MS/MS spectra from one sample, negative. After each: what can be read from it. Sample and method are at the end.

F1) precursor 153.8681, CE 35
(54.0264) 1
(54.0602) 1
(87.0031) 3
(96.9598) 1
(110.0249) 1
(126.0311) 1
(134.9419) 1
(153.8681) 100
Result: Likely inorganic or metal-containing ion. A better scan would help confirm this. tR 10.7 min.

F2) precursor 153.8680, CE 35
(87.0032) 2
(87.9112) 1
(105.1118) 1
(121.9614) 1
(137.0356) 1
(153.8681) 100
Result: Likely inorganic or metal-containing ion. A better scan would help confirm this. tR 10.7 min.

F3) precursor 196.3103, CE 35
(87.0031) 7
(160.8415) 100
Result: Likely inorganic or metal-containing ion. tR 10.7 min.

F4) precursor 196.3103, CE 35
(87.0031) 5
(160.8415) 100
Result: Likely inorganic or metal-containing ion. A better scan would help confirm this. tR 10.7 min.

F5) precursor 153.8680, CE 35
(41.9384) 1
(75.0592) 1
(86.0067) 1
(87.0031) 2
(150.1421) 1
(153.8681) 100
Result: Likely inorganic or metal-containing ion. A better scan would help confirm this. tR 10.7 min.

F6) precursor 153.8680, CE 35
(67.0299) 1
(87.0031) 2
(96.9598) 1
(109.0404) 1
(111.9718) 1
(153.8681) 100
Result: Likely inorganic or metal-containing ion. A better scan would help confirm this. tR 10.7 min.

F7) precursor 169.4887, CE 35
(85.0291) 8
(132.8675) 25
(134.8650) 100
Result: Likely inorganic or metal-containing ion. tR 10.7 min.

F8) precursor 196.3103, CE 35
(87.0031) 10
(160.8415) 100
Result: Likely inorganic or metal-containing ion. A better scan would help confirm this. tR 10.7 min.

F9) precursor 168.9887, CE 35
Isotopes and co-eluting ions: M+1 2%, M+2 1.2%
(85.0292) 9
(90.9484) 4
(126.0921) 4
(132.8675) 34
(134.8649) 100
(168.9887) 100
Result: Likely inorganic or metal-containing ion. tR 10.7 min.

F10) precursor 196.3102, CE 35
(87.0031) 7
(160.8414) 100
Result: Likely inorganic or metal-containing ion. tR 10.7 min.

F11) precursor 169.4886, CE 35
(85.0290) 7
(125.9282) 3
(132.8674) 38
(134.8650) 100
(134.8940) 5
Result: Likely inorganic or metal-containing ion. tR 10.7 min.

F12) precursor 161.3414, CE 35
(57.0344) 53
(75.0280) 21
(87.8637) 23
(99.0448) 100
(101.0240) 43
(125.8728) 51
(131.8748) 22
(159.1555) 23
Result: Unassigned. tR 10.6 min.

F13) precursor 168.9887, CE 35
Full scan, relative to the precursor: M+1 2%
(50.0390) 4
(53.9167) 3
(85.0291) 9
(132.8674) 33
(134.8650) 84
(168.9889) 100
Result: Likely inorganic or metal-containing ion. tR 10.6 min.

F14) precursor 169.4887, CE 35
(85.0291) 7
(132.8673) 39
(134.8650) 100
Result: Likely inorganic or metal-containing ion. tR 10.7 min.

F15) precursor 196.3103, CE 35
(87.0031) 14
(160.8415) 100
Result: Likely inorganic or metal-containing ion. A better scan would help confirm this. tR 10.6 min.

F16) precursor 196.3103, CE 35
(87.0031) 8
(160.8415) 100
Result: Likely inorganic or metal-containing ion. tR 10.6 min.

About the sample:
Mass spectrometer: Thermo Orbitrap Exploris 480
Run type: pooled QC
Sample metadata: sample source: Solvent Mixture; material: Urine; chromatography: Reversed phase; ACQUITY UPLC HSS C18 (100 x 2.1mm,1.8um)
Dataset: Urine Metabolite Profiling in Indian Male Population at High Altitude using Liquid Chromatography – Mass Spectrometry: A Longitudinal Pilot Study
